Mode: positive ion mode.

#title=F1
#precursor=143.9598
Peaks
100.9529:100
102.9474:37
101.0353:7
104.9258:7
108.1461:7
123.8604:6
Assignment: Losses from the precursor: HNCO to 100.9529. No confident formula. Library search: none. Elutes at 40.0 min.

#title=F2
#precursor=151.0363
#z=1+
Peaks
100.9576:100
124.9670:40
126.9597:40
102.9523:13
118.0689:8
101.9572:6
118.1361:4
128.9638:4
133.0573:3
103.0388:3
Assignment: Reads as inorganic or metal-containing ion. Estimated probability 0.80. Elutes at 42.5 min.

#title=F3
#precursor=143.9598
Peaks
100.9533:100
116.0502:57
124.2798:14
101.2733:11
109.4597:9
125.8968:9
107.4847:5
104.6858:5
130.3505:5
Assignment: Reads as inorganic or metal-containing ion. This scan alone may not settle the call. Estimated probability 0.78. Elutes at 37.6 min.

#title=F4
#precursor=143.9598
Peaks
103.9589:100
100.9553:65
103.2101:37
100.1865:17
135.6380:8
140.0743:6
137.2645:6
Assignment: Reads as inorganic or metal-containing ion. This scan alone may not settle the call. Estimated probability 0.78. Elutes at 37.7 min.

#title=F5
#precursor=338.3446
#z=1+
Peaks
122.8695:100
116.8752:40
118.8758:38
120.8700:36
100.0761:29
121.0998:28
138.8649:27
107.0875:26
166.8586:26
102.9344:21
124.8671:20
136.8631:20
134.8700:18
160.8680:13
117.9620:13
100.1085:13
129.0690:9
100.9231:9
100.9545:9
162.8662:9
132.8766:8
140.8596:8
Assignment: No confident formula. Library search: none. Elutes at 37.2 min.

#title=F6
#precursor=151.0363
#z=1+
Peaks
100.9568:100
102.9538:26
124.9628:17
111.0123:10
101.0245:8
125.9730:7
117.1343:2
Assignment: Reads as inorganic or metal-containing ion. Estimated probability 0.80. Elutes at 41.8 min.

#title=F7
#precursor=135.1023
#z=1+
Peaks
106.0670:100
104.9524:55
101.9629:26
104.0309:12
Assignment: Tentative composition C6H15O3+. This scan alone may not settle the call. Much of the strong signal is not assigned to this ion. Elutes at 39.6 min.

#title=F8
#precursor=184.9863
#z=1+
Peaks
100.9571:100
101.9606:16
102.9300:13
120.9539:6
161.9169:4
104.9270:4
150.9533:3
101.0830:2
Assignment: Reads as inorganic or metal-containing ion. Estimated probability 0.80. Elutes at 39.7 min.

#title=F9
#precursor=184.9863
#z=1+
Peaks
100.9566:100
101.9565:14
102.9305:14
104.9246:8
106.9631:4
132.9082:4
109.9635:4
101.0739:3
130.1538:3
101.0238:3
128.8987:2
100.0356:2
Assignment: Reads as inorganic or metal-containing ion. Estimated probability 0.80. Elutes at 40.2 min.

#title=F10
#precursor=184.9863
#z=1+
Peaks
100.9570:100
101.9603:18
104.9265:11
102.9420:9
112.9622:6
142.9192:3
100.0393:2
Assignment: Reads as inorganic or metal-containing ion. Estimated probability 0.80. Elutes at 40.7 min.

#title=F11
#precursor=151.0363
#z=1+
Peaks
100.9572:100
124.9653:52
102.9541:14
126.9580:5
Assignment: Reads as inorganic or metal-containing ion. Estimated probability 0.80. Elutes at 37.9 min.

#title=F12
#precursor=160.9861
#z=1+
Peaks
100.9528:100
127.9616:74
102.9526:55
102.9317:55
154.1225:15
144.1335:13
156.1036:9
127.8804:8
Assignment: Reads as inorganic or metal-containing ion. Estimated probability 0.65. Elutes at 38.4 min.

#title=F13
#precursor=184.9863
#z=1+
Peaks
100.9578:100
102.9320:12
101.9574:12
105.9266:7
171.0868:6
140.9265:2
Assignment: Reads as inorganic or metal-containing ion. Estimated probability 0.80. Elutes at 42.9 min.

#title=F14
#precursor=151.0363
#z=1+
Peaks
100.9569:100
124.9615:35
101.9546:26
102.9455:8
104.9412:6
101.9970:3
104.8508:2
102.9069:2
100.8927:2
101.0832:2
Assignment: Reads as inorganic or metal-containing ion. Estimated probability 0.80. Elutes at 39.6 min.

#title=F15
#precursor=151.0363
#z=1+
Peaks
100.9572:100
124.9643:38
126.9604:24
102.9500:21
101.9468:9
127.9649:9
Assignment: Reads as inorganic or metal-containing ion. Estimated probability 0.80. Elutes at 38.6 min.

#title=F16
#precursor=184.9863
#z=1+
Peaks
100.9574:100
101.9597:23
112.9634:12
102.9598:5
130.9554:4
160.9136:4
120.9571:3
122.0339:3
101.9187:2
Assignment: Reads as inorganic or metal-containing ion. Estimated probability 0.80. Elutes at 41.7 min.

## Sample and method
Acquired on: 6530 QTOF/MS
Run type: blank
Project: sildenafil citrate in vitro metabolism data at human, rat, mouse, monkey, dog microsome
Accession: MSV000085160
